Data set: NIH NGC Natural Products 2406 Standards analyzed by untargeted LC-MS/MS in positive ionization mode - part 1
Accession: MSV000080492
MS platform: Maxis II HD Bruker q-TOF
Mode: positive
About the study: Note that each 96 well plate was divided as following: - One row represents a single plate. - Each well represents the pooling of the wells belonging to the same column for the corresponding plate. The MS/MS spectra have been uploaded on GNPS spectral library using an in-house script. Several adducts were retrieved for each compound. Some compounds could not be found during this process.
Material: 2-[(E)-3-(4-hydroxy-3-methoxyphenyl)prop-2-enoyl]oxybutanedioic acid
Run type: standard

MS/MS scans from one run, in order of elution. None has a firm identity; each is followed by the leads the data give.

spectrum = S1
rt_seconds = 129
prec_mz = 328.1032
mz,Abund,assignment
89.038,15,C7H5+
91.054,3,
93.069,2,
95.050,4,C6H7O+
106.048,4,
107.049,2,
117.032,36,C8H5O+
118.035,6,
134.036,8,
135.043,8,C8H7O2+
144.995,2,
145.027,67,C9H5O2+
146.030,7,
149.059,28,C9H9O2+
162.031,2,
177.053,100,C10H9O3+
178.056,9,
190.116,2,
Call: Tentatively feruloyl malate, COc1cc(C=CC(=O)OC(CC(=O)O)C(=O)O)ccc1O or a related isomer (C14H14O8, [M+NH4]+). Likely class: Cinnamic acids and derivatives.
Structure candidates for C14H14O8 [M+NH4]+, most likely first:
0.23 feruloyl malate, COc1cc(C=CC(=O)OC(CC(=O)O)C(=O)O)ccc1O
0.03 COc1cc(C=CC(=O)OC(=O)C(O)CC(=O)O)ccc1O
0.74 something else

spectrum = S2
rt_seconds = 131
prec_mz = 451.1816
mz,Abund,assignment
79.055,7,C6H7+
85.028,7,C4H5O2+
95.048,5,C6H7O+
95.083,11,
109.067,6,
109.101,73,C8H13+
110.105,6,
119.081,17,
137.095,100,C9H13O+
138.097,7,
141.019,11,C6H5O4+
155.105,13,C9H15O2+
163.077,6,C10H11O2+
165.089,57,C10H13O2+
183.098,6,
239.126,90,C13H19O4+
257.136,53,C13H21O5+
258.143,19,
Call: Tentative composition C19H31O12+.

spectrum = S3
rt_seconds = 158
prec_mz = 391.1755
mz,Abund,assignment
93.033,22,C6H5O+
111.044,13,C6H7O2+
121.065,11,C8H9O+
133.062,14,
137.060,13,C8H9O2+
138.066,16,
149.060,17,C9H9O2+
150.068,30,
153.057,32,
162.064,10,
163.077,19,C10H11O2+
165.057,22,
165.091,100,C10H13O2+
166.094,23,
193.085,26,C11H13O3+
194.093,44,
207.102,28,C12H15O3+
225.113,18,C12H17O4+
Call: Likely formula C21H26O7 ([M+H]+, ion C21H27O7+).

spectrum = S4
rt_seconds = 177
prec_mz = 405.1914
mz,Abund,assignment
105.069,11,C8H9+
121.065,16,C8H9O+
133.067,14,
134.072,21,
135.082,10,C9H11O+
137.062,29,
138.067,20,
139.077,11,
150.068,33,
151.042,17,
152.047,34,
163.075,36,C10H11O2+
165.056,42,C9H9O3+
165.091,100,C10H13O2+
166.095,14,
167.070,65,C9H11O3+
193.087,37,C11H13O3+
194.094,41,
Call: Likely formula C22H28O7 ([M+H]+, ion C22H29O7+).
Structure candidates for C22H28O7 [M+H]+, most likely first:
0.07 COc1ccc(C(=O)C(C)Oc2c(OC)cc(CCCO)cc2OC)cc1OC (in silico)
0.05 C=CCc1cc(OC)c(OC(C)C(O)c2cc(OC)c(O)c(OC)c2)c(OC)c1
0.88 something else

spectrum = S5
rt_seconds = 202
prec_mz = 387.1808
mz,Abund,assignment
79.057,9,
124.052,41,
133.061,7,
139.075,29,C8H11O2+
140.080,7,
151.073,7,
164.082,9,
165.055,100,C9H9O3+
193.124,7,C12H17O2+
203.110,15,
209.081,10,C11H13O4+
225.095,8,
231.102,21,C14H15O3+
241.082,7,
243.106,12,
249.112,20,C14H17O4+
257.077,8,
287.125,67,C17H19O4+
Call: Likely formula C22H26O6 ([M+H]+, ion C22H27O6+).
Structure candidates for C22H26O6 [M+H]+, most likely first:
0.29 CCC(C(C)=O)c1cc(OC)c(OC)cc1C(=O)c1ccc(OC)c(OC)c1
0.14 1,4-bis(3,4-dimethoxyphenyl)-2,3-dimethylbutane-1,4-dione, COc1ccc(C(=O)C(C)C(C)C(=O)c2ccc(OC)c(OC)c2)cc1OC
0.05 1,6-bis(2,5-dimethoxyphenyl)hexane-1,6-dione, COc1ccc(OC)c(C(=O)CCCCC(=O)c2cc(OC)ccc2OC)c1
0.05 COc1ccc(C(=O)C2COC(c3ccc(OC)c(OC)c3)C2C)cc1OC
0.47 something else

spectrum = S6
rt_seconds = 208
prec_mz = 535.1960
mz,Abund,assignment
103.055,38,C8H7+
105.069,19,C8H9+
115.053,10,C9H7+
117.034,6,C8H5O+
118.040,10,
119.048,18,C8H7O+
131.048,90,C9H7O+
132.054,14,
133.064,55,C9H9O+
145.029,21,C9H5O2+
147.043,47,C9H7O2+
149.061,10,C9H9O2+
161.060,100,C10H9O2+
162.062,16,
163.073,21,
177.053,25,C10H9O3+
191.070,28,C11H11O3+
193.084,11,C11H13O3+
Call: Tentative composition C30H31O9+.

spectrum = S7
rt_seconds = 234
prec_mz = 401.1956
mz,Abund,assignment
79.054,15,C6H7+
81.035,7,C5H5O+
94.044,9,
105.044,7,
105.067,5,
123.116,5,C9H15+
124.051,7,
133.064,6,C9H9O+
137.023,8,C7H5O3+
152.046,19,
155.075,5,
165.055,38,C9H9O3+
166.048,6,
167.069,18,C9H11O3+
195.034,6,
195.065,100,C10H11O4+
196.071,10,
279.974,5,
Call: Tentative composition C23H29O6+.

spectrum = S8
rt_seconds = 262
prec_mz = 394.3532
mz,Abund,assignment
81.032,10,C5H5O+
85.102,5,C6H13+
89.061,21,
133.086,25,
144.016,9,
157.102,9,
195.122,100,C8H19O5+
197.119,5,
219.058,14,
225.221,7,
261.161,7,
338.102,5,
377.339,17,
Call: Tentative composition C21H48NO5+.
Structure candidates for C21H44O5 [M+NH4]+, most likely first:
0.32 2-[2-[2-(2-tridecoxyethoxy)ethoxy]ethoxy]ethanol, CCCCCCCCCCCCCOCCOCCOCCOCCO
0.68 something else

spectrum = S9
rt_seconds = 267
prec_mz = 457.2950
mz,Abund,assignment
85.060,17,
95.050,60,C6H7O+
99.085,16,
105.071,26,C8H9+
113.059,96,C6H9O2+
119.085,26,C9H11+
127.075,22,C7H11O2+
145.088,100,C7H13O3+
157.099,27,C12H13+
159.117,32,C12H15+
183.115,22,C14H15+
195.117,26,C15H15+
197.140,20,
215.140,18,
251.181,23,C19H23+
295.206,96,C21H27O+
296.209,21,
313.210,16,
Call: Tentative composition C28H41O5+.

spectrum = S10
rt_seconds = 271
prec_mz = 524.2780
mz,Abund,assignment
97.064,17,C6H9O+
120.094,6,
139.113,35,C9H15O+ from *C1(C)C(C)CCC(=O)C1C
140.114,6,
151.114,4,
171.017,4,
198.977,4,
199.015,100,C9H8ClO3+ from *Cc1c(O)c(Cl)c(C)c(C=O)c1O
200.014,5,
201.011,12,C12H6ClO+
213.036,5,
265.057,14,
267.080,16,
293.096,5,C16H18ClO3+
303.076,8,
387.169,7,
405.183,21,C23H30ClO4+
406.190,6,
Call: Likely Cylindrol A4, CC(=CCc1c(O)c(Cl)c(C)c(C=O)c1O)C(CC1(C)C(C)CCC(=O)C1C)OC(=O)CC(C)C (C28H39ClO6, [M+NH4]+). Likely class: Organooxygen compounds.
Structure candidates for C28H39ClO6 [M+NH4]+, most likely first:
0.75 Cylindrol A4, CC(=CCc1c(O)c(Cl)c(C)c(C=O)c1O)C(CC1(C)C(C)CCC(=O)C1C)OC(=O)CC(C)C
0.25 something else

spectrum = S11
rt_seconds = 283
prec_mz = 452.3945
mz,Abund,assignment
83.089,11,
89.062,41,
133.086,31,
136.052,9,
145.127,10,
151.071,12,
155.179,40,C11H23+
165.095,10,
171.175,10,C11H23O+
177.111,15,
195.121,30,C8H19O5+
199.207,16,C13H27O+
243.229,30,
278.245,14,
349.294,100,C19H41O5+
400.174,11,
435.334,12,
452.399,18,C24H54NO6+ precursor
Call: Tentative composition C24H54NO6+. This scan alone may not settle the call.
Structure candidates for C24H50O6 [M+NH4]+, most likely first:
0.24 CCCCCCCCCCCCCCOCCOCCOCCOCCOCCO
0.03 CCCCCCCCCCCCC(C)OCCOCCOCCOCCOCCO (in silico)
0.73 something else

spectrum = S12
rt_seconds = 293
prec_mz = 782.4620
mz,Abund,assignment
81.069,8,C6H9+
109.100,15,C8H13+
121.097,8,
133.099,12,
135.115,11,
145.100,7,C11H13+
147.116,10,C11H15+
162.141,8,
163.037,100,C9H7O3+
203.179,57,C15H23+
204.184,6,
221.190,30,C15H25O+
309.150,7,C20H21O3+
365.213,49,
366.219,10,
372.177,6,
383.219,21,C24H31O4+
527.240,16,C33H35O6+
Call: Tentative composition C48H64NO8+.

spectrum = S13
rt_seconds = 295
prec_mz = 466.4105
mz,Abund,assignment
71.085,17,C5H11+
85.103,59,C6H13+
89.059,100,
127.150,20,C9H19+
141.168,17,
151.093,32,
163.096,17,C7H15O4+
165.119,27,
185.175,35,
193.082,18,
203.174,24,
229.213,17,
237.122,19,
270.316,25,C18H40N+
273.240,42,
291.226,23,
291.251,65,C16H35O4+
292.262,18,
Call: Tentative composition C25H56NO6+.

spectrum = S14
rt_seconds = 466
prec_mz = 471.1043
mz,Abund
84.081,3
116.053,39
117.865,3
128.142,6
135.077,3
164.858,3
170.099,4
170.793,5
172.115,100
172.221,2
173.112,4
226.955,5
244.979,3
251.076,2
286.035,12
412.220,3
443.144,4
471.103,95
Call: Probably not a sample metabolite as such: aluminium adduct ion, AlC17H25O12Na+.
